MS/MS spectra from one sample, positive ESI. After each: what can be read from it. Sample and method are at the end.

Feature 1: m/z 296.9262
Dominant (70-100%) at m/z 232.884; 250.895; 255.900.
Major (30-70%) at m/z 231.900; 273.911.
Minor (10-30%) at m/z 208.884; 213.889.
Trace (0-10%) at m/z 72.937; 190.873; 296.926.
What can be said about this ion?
Reads as inorganic or metal-containing ion. Retention time: 14.1 min.

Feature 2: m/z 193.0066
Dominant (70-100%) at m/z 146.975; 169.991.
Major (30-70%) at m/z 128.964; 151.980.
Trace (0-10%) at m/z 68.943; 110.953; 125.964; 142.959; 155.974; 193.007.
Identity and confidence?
Reads as inorganic or metal-containing ion. Retention time: 14.1 min.

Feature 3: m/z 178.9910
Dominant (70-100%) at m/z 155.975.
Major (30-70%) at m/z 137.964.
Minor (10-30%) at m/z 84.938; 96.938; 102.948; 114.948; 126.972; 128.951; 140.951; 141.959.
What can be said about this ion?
Reads as inorganic or metal-containing ion. Retention time: 14.1 min.

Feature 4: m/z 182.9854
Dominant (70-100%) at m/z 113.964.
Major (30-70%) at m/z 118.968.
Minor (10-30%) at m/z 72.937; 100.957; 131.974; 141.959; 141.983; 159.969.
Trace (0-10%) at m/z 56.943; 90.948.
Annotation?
Likely iron adduct ion: FeC5H7N2O2+. Retention time: 14.4 min.

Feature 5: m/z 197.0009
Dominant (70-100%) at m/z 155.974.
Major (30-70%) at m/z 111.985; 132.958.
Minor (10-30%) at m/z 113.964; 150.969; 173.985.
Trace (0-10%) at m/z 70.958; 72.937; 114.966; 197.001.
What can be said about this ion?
Reads as inorganic or metal-containing ion. Retention time: 14.1 min.

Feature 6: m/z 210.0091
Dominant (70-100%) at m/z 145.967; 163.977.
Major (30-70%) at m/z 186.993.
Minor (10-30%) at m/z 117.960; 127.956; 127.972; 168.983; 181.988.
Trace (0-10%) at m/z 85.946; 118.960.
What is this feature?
Reads as inorganic or metal-containing ion. Retention time: 14.2 min.

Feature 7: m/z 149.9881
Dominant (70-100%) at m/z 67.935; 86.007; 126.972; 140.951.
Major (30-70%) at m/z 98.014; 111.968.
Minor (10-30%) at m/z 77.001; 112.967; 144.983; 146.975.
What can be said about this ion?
Reads as inorganic or metal-containing ion. Retention time: 14.1 min.

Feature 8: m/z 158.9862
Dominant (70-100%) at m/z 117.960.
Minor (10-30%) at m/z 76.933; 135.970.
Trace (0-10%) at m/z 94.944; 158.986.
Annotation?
Reads as inorganic or metal-containing ion. Retention time: 14.1 min.

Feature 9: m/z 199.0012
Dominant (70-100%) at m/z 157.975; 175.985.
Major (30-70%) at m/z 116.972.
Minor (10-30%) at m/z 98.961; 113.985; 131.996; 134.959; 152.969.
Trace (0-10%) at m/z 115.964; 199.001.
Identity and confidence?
Reads as inorganic or metal-containing ion. Retention time: 14.1 min.

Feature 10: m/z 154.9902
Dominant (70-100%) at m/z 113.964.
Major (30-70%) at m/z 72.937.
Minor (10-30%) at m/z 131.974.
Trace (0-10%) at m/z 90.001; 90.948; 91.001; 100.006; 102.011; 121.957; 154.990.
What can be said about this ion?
Reads as inorganic or metal-containing ion. Retention time: 14.1 min.

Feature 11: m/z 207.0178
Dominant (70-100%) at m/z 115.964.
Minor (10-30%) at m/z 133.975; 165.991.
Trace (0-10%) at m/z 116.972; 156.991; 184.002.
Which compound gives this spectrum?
Reads as inorganic or metal-containing ion. Retention time: 14.2 min.

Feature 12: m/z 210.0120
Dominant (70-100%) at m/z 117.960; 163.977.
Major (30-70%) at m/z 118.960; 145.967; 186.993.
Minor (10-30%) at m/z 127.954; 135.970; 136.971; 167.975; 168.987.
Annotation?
Reads as inorganic or metal-containing ion. Retention time: 14.1 min.

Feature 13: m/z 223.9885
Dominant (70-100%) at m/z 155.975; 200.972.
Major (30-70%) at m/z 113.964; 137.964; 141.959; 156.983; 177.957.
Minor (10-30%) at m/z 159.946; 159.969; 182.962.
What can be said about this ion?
Reads as inorganic or metal-containing ion. Retention time: 14.1 min.

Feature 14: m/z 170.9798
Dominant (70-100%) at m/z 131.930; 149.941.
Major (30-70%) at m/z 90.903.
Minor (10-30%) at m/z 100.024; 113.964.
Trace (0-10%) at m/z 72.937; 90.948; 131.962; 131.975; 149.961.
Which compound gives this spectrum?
Reads as inorganic or metal-containing ion. Retention time: 14.2 min.

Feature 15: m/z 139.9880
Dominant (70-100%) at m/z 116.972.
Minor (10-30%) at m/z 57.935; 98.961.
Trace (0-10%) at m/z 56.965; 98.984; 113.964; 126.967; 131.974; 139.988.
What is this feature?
Reads as inorganic or metal-containing ion. Retention time: 14.3 min.

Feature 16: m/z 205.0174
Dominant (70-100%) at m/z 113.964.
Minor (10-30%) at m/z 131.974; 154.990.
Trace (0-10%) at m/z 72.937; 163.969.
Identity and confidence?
Reads as inorganic or metal-containing ion. Retention time: 14.3 min.

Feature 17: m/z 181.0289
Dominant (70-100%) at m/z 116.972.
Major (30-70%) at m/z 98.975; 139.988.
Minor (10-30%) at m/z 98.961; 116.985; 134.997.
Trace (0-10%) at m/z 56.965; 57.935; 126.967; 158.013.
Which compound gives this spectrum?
Reads as inorganic or metal-containing ion. Retention time: 14.2 min.

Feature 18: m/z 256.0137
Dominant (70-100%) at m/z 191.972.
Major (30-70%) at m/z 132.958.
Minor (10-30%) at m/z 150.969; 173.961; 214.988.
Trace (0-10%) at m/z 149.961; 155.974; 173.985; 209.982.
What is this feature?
Reads as inorganic or metal-containing ion. Retention time: 14.1 min.

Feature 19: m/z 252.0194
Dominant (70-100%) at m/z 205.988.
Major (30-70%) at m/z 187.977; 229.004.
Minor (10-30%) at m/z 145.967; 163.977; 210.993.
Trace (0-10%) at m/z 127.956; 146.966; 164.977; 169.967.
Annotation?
Reads as inorganic or metal-containing ion. Retention time: 14.1 min.

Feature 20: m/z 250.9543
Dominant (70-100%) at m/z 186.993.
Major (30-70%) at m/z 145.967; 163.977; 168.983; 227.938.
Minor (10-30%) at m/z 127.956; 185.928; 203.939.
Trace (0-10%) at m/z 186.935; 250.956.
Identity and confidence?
Reads as inorganic or metal-containing ion. Retention time: 14.3 min.

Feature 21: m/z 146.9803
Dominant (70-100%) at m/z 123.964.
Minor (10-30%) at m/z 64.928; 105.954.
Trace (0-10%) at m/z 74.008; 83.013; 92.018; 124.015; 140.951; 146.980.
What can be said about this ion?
Reads as inorganic or metal-containing ion. A better scan would help confirm this. Retention time: 14.2 min.

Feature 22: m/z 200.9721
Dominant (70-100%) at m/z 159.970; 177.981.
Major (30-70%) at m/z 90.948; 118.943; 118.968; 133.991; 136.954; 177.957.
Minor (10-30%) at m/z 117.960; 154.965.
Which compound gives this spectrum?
Reads as inorganic or metal-containing ion. Retention time: 14.4 min.

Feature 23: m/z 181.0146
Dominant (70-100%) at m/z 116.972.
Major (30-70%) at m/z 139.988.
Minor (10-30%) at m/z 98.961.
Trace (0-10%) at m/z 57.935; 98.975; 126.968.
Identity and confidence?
Reads as inorganic or metal-containing ion. Retention time: 14.1 min.

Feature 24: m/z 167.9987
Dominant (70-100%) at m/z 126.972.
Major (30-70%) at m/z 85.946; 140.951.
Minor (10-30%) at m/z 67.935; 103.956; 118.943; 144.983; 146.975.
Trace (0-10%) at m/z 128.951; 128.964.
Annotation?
Reads as inorganic or metal-containing ion. Retention time: 14.2 min.

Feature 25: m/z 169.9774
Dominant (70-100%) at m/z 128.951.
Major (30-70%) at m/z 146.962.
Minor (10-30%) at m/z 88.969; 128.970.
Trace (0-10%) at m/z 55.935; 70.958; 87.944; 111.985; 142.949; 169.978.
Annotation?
Reads as inorganic or metal-containing ion. Retention time: 14.2 min.

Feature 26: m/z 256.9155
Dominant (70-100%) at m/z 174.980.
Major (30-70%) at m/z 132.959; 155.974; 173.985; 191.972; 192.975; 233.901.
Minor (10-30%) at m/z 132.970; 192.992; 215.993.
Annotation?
Reads as inorganic or metal-containing ion. Retention time: 14.1 min.

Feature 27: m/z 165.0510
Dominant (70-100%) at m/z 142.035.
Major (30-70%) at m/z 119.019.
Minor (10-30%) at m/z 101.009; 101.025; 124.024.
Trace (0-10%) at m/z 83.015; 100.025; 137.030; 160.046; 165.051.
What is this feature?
Likely magnesium adduct ion: MgC6H9N2O2+. Retention time: 14.1 min.

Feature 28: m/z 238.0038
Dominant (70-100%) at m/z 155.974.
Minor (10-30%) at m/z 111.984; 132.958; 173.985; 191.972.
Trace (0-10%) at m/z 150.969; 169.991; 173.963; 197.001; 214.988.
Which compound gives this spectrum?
Reads as inorganic or metal-containing ion. Retention time: 14.1 min.

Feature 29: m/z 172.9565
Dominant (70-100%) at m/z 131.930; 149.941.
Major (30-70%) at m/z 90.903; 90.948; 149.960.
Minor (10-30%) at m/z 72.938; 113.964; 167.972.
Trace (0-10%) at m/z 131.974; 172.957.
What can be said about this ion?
Reads as inorganic or metal-containing ion. Retention time: 14.3 min.

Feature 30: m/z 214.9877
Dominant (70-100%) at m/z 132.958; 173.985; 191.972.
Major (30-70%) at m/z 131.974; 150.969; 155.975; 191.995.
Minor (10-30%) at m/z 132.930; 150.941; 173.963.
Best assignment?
Reads as inorganic or metal-containing ion. Retention time: 14.1 min.

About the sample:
Mass spectrometer: Q Exactive
Study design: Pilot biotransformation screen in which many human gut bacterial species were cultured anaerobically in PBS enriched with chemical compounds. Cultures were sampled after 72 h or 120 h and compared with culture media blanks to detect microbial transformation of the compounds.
Run details: method: reverse phase C18, positive mode, Q Exactive; run type: blank
Dataset: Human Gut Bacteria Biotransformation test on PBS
